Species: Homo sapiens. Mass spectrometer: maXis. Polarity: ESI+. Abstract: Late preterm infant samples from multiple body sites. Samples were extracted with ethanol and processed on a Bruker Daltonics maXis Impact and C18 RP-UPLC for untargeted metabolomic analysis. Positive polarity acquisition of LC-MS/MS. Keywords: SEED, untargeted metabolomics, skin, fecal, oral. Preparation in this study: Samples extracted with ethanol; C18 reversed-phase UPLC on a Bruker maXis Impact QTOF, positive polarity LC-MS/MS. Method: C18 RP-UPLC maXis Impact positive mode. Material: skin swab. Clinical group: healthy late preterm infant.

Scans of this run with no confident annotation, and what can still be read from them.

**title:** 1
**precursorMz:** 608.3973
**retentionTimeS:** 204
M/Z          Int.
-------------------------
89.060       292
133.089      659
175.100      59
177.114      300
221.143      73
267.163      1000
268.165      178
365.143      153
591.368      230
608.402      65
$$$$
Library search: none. No confident formula. Precursor loses NH3 to 591.368. Small ions: 89.060 C4H9O2+.

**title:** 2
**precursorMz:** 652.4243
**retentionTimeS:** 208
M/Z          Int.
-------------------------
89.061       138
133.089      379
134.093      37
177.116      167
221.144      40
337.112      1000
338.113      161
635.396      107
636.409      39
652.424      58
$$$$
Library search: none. No confident formula. Precursor loses NH3 to 635.396. Small ions: 89.061 C4H9O2+.

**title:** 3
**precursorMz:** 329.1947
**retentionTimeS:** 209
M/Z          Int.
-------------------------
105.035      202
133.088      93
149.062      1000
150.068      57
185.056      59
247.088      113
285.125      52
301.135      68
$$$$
Ion formula probably C17H29O6+. Another ion of the same compound would help confirm this.
Peaks:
  m/z 105.035 C7H5O+
  m/z 133.088 C6H13O3+ loss of C11H16O3
  m/z 149.062 C9H9O2+ loss of C8H20O4

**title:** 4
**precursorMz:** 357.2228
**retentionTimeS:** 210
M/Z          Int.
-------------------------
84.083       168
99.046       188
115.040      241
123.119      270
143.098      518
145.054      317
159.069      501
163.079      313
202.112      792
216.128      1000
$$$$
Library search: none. No confident formula. Small ions: 99.046 C5H7O2+, 84.083 C5H10N+.

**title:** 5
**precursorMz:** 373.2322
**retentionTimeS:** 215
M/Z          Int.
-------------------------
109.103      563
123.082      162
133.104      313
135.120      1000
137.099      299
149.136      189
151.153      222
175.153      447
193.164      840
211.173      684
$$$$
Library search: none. No confident formula. Small ions: 109.103 C8H13+.

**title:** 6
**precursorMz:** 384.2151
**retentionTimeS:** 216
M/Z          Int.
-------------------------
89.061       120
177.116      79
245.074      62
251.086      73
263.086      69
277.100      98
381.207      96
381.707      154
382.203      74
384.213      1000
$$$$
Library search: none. No confident formula. Small ions: 89.061 C4H9O2+.

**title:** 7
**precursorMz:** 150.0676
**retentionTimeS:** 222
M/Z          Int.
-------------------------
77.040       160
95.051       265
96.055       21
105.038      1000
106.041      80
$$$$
Ion formula probably C7H8N3O+. This scan alone may not settle the call. Some main peaks are unassigned, so the spectrum may be mixed.

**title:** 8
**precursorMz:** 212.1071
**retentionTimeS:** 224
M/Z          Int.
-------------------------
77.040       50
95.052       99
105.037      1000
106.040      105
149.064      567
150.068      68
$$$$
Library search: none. Candidate ion formulas, none certain: C6H18N3O3S+, score 0.10.

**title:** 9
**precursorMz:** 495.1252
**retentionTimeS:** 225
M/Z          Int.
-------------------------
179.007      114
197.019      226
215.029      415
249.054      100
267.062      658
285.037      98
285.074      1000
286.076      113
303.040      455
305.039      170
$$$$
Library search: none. Candidate ion formulas, none certain: C21H23N2O12+, score 0.30.

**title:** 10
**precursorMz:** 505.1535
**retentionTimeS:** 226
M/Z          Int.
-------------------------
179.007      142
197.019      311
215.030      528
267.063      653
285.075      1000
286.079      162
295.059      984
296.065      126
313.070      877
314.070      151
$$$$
Reads as iron adduct ion (FeC17H34N2O10Na+).

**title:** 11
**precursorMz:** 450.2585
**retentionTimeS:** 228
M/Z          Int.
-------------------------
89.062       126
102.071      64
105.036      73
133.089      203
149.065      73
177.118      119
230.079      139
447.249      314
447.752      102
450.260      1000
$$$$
Ion formula probably C21H37N3NaO6+. Another ion of the same compound would help confirm this.

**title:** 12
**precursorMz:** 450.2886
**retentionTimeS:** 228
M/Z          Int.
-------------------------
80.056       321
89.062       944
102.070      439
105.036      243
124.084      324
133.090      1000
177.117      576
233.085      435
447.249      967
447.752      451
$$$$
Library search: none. No confident formula. Small ions: 89.062 C4H9O2+.

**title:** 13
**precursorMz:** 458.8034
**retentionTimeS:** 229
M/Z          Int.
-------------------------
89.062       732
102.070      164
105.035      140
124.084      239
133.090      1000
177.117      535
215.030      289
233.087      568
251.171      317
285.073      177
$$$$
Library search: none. No confident formula.

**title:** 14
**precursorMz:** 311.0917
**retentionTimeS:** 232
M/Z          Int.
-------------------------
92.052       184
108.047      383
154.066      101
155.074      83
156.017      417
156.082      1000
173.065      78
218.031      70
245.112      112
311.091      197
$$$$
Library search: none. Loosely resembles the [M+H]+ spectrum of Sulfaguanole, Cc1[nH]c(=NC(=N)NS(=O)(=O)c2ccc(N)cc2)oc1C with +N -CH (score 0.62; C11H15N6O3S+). No confident formula.

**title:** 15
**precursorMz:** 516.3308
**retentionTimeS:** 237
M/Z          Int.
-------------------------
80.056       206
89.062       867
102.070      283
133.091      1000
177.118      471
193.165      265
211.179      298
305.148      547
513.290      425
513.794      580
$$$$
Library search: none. No confident formula.

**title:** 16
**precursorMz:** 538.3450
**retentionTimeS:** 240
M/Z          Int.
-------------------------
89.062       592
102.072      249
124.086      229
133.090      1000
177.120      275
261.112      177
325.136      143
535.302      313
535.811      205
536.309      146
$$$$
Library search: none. No confident formula.

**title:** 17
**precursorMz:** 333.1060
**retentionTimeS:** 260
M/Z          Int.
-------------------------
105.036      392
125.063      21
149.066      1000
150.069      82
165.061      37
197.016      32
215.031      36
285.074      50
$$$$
Ion formula probably C19H18NaO4+. Another ion of the same compound would help confirm this. Some main peaks are unassigned, so the spectrum may be mixed.

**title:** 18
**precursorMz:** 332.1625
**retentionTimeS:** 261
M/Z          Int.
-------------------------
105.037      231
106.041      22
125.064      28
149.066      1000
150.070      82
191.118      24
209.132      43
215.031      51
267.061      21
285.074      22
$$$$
Ion formula probably C16H27ClNO4+. This scan alone may not settle the call. Some main peaks are unassigned, so the spectrum may be mixed.

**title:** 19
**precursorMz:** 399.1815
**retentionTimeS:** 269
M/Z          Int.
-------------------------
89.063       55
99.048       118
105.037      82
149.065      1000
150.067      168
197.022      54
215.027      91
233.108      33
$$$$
Ion formula probably C23H27O6+. This scan alone may not settle the call. Some main peaks are unassigned, so the spectrum may be mixed.

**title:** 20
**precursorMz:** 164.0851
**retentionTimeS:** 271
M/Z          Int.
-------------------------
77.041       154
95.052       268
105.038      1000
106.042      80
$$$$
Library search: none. Candidate ion formulas, none certain: C5H14N3OS+, score 0.34.

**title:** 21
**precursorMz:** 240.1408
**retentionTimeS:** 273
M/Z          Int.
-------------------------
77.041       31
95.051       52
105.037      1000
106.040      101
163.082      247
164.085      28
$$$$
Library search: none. Candidate ion formulas, none certain: C13H22NOS+, score 0.20.

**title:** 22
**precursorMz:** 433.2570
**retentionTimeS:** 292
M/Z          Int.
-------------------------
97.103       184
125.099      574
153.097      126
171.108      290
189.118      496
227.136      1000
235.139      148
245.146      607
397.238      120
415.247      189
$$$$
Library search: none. No confident formula. Precursor loses H2O to 415.247, 2 H2O to 397.238.

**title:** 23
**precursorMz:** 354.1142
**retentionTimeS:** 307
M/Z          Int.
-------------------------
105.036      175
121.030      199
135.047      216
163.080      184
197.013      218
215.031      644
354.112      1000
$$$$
Likely metal adduct ion. This scan alone may not settle the call.

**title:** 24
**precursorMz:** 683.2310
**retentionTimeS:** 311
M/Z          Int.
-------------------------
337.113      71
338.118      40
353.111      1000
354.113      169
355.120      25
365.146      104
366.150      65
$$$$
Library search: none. Candidate ion formulas, none certain: C35H39O14+, score 0.14; C30H39N2O16+, score 0.12.

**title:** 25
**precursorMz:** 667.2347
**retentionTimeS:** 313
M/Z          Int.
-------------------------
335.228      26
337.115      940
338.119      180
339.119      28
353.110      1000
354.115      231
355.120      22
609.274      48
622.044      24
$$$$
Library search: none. Candidate ion formulas, none certain: C30H39N2O15+, score 0.12.

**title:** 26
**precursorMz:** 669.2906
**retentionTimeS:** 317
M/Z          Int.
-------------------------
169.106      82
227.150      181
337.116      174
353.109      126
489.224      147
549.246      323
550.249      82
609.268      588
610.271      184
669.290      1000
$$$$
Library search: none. No confident formula. Precursor loses C2H4O2 to 609.268, C6H12O6 to 489.224.

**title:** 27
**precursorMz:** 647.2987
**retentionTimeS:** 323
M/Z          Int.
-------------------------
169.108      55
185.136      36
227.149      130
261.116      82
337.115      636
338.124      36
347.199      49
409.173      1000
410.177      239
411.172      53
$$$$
Ion formula probably C30H47O15+. Another ion of the same compound would help confirm this.
Peaks:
  m/z 337.115 C13H21O10+
  m/z 347.199 C24H27O2+
  m/z 409.173 C17H29O11+

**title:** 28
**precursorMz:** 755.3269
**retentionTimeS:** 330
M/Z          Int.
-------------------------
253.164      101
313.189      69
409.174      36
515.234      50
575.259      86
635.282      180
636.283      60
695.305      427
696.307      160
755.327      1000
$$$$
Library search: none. No confident formula. Precursor loses C2H4O2 to 695.305, C6H12O6 to 575.259.

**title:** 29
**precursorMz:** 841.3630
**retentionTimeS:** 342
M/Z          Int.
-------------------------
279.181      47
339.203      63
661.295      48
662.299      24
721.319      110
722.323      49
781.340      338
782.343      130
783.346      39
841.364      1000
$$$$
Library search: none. No confident formula. Precursor loses C2H4O2 to 781.340, C6H12O6 to 661.295.

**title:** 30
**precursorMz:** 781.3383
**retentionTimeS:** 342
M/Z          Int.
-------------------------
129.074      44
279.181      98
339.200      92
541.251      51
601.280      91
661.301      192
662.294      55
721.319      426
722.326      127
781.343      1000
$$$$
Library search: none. No confident formula. Precursor loses C2H4O2 to 721.319, C6H12O6 to 601.280.

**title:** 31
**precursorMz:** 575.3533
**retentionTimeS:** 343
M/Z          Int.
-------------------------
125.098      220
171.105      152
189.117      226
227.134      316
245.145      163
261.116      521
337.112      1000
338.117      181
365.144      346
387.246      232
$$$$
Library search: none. Candidate ion formulas, none certain: C32H51N2O5S+, score 0.13. Small ions: 125.098 C8H13O+.

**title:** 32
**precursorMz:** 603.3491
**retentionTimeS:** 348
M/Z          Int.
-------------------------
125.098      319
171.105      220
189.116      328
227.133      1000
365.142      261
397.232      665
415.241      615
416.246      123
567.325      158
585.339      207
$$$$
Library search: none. No confident formula. Precursor loses H2O to 585.339, 2 H2O to 567.325.

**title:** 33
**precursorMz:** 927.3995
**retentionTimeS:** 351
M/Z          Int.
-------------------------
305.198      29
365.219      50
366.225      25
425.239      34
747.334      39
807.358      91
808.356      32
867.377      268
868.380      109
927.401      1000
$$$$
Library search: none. No confident formula. Precursor loses C2H4O2 to 867.377, C6H12O6 to 747.334.

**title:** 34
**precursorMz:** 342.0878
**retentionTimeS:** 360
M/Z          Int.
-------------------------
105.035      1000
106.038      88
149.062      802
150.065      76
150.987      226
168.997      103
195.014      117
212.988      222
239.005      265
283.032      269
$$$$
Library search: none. No confident formula.
